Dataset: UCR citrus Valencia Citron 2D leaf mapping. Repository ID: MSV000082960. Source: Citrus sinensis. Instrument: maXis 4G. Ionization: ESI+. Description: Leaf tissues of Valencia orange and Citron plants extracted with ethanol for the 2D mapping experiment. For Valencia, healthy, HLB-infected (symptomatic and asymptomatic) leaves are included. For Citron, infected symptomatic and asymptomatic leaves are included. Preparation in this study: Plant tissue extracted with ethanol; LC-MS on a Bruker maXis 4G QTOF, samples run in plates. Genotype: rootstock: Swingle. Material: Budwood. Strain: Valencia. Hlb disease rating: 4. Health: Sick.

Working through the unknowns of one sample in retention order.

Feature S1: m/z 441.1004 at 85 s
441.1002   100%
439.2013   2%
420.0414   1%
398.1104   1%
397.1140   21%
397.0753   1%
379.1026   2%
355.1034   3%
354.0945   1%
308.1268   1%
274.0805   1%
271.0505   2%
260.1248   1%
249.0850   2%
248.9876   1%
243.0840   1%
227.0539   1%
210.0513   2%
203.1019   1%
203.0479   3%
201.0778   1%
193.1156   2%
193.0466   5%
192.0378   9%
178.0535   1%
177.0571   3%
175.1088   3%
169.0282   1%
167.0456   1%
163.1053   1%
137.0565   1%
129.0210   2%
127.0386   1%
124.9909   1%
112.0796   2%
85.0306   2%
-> Best ion formula, uncertain: C17H22NaO12+. A better scan would help confirm this.

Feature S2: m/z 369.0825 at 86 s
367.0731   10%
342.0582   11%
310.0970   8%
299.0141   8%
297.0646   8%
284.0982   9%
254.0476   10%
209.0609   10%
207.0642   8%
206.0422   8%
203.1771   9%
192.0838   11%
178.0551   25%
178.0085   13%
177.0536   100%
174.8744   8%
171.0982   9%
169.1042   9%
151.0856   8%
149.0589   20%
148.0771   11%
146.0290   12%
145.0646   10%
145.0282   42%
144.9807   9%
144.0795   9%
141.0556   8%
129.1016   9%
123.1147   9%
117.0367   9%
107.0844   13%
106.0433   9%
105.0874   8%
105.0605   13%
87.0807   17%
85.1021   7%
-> The ion is C16H17O10+. Another ion of the same compound would help confirm this.

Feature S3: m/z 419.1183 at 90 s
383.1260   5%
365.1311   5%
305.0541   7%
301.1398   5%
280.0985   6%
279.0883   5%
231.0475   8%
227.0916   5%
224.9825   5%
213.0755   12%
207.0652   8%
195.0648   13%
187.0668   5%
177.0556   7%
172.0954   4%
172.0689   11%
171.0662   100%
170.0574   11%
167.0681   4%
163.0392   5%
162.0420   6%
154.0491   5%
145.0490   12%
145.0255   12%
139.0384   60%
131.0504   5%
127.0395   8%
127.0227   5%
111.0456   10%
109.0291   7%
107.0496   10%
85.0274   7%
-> Best ion formula, uncertain: C17H23O12+.

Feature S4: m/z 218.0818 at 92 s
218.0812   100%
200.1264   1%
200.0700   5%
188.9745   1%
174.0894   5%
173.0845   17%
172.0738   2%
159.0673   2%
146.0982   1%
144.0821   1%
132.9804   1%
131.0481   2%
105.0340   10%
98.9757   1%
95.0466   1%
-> [M+H]+ of C12H11NO3; best candidate, uncertain: 2-(1-methyl-4-oxoquinolin-2-yl)acetic acid, Cn1c(CC(=O)O)cc(=O)c2ccccc21. A better scan would help confirm this.
Candidates for C12H11NO3 [M+H]+, with the chance of each: 2-(1-methyl-4-oxoquinolin-2-yl)acetic acid, Cn1c(CC(=O)O)cc(=O)c2ccccc21 0.54; 2-(1-methyl-2-oxoquinolin-4-yl)acetic acid, Cn1c(=O)cc(CC(=O)O)c2ccccc21 0.05; not listed 0.41

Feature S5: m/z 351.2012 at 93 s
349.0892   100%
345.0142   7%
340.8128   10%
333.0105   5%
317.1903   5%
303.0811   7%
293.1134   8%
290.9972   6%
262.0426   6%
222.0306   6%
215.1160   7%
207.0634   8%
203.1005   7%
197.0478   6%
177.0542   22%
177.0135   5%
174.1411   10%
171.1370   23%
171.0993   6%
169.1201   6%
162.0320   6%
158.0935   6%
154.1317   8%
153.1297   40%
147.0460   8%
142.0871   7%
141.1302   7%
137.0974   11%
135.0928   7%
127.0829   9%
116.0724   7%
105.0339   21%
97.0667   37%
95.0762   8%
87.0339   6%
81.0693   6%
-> Precursor loses C6H12O6 to 171.1370. Best ion formula, uncertain: C16H31O8+. A better scan would help confirm this. Some main peaks are unassigned, so the spectrum may be mixed.

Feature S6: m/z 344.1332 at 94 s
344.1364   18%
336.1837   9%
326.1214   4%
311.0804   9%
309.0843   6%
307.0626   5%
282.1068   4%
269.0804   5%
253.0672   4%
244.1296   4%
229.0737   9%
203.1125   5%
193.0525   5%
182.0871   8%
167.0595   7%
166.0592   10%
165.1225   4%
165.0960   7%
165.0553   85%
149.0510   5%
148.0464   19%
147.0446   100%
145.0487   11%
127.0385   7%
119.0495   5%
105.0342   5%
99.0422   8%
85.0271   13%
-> Best ion formula, uncertain: C15H22NO8+. A better scan would help confirm this.

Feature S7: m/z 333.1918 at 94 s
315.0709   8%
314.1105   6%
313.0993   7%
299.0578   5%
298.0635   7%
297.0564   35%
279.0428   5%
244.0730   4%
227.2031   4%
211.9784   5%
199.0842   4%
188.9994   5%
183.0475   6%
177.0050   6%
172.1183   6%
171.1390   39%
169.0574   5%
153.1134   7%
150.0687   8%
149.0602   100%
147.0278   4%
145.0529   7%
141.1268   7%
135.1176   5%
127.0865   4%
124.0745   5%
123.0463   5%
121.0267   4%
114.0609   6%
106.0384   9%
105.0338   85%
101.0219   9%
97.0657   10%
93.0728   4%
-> Precursor loses C6H10O5 to 171.1390. Low-mass fragments fit 153.1134 C7H13N4+, 135.1176 C10H15+.

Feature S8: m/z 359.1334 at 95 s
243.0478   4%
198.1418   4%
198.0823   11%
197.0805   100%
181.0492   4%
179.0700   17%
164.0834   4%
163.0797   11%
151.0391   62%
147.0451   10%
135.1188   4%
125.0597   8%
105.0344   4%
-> Precursor loses C6H10O5 to 197.0805, C6H12O6 to 179.0700. [M+H]+ of C16H22O9; a weak lead is COc1cc(C(=O)CCOC2OC(CO)C(O)C(O)C2O)ccc1O or something close to it.
Candidates for C16H22O9 [M+H]+, with the chance of each: COc1cc(C(=O)CCOC2OC(CO)C(O)C(O)C2O)ccc1O 0.18; not listed 0.82

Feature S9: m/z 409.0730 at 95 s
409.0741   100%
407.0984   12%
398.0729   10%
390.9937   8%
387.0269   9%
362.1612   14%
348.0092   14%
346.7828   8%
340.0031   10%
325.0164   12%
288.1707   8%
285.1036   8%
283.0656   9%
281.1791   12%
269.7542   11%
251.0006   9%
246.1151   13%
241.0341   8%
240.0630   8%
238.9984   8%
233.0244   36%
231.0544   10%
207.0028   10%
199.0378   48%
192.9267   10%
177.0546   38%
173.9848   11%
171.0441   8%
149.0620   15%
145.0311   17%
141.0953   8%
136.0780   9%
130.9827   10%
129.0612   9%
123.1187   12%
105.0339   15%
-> Best ion formula, uncertain: C16H18NaO11+. A better scan would help confirm this.

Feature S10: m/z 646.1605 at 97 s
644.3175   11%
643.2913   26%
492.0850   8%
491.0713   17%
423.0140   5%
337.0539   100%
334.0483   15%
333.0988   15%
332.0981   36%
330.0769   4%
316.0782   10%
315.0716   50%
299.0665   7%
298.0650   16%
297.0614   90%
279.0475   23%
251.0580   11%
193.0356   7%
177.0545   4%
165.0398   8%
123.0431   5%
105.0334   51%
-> Best ion formula, uncertain: C26H32NO18+. Another ion of the same compound would help confirm this.

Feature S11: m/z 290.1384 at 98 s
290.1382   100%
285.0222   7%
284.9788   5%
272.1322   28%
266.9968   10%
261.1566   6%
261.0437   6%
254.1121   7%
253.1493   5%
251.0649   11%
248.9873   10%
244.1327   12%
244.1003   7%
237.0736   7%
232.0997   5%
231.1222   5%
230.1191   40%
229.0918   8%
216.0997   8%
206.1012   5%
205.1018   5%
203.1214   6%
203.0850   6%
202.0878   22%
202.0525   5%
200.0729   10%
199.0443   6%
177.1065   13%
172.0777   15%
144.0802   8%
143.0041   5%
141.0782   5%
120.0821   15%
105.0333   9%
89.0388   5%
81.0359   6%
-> Precursor loses CH2O2 to 244.1327, C6H10O4 to 144.0802. The ion is C16H20NO4+.

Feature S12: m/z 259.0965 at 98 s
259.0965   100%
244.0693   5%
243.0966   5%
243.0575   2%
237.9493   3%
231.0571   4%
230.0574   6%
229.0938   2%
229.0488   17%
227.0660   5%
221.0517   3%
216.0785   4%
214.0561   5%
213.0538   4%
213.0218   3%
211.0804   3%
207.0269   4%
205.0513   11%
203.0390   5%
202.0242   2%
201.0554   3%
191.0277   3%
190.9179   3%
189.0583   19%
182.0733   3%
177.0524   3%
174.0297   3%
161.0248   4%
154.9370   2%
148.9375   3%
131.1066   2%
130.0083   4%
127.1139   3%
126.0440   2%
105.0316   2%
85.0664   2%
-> Precursor loses C2H6O to 213.0538. The ion is C15H15O4+.

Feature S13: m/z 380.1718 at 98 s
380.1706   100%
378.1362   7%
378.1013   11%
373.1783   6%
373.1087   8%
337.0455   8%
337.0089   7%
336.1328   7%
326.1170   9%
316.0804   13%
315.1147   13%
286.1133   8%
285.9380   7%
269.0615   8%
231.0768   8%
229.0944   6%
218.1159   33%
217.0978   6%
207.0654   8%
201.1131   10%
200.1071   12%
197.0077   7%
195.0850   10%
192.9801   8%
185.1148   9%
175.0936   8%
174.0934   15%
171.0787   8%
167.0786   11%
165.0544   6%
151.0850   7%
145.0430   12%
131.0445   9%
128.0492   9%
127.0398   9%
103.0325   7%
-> Precursor loses C6H12O6 to 200.1071. Best ion formula, uncertain: C19H26NO7+. A better scan would help confirm this.

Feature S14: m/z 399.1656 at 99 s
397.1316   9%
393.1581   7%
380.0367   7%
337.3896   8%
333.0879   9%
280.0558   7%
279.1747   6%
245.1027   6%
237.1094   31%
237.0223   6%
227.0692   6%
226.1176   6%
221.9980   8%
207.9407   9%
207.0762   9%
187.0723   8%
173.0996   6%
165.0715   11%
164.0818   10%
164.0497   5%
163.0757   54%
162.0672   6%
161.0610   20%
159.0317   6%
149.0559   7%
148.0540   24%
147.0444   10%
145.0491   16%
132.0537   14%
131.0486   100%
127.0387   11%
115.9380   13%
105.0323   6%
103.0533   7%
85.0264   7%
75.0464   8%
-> Best ion formula, uncertain: C19H27O9+.

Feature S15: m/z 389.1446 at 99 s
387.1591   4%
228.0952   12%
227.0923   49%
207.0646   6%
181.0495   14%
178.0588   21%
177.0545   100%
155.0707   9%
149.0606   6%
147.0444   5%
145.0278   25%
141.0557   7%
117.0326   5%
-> Precursor loses C6H10O5 to 227.0923. Low-mass fragments fit 155.0707 C8H11O3+.

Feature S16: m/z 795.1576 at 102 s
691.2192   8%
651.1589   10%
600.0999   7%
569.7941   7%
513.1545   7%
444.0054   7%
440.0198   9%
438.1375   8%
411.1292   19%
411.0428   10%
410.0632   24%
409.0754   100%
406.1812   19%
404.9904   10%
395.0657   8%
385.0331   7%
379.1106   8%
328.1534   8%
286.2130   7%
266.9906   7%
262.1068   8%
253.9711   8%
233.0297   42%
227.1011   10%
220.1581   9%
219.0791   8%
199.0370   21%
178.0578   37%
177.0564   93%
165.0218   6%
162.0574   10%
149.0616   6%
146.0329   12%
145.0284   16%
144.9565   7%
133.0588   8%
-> Likely O-Feruloylgalactaric acid, COc1cc(C=CC(=O)OC(C(=O)O)C(O)C(O)C(O)C(=O)O)ccc1O or a close isomer (C16H18O11, [2M+Na]+). Another ion of the same compound would help confirm this.
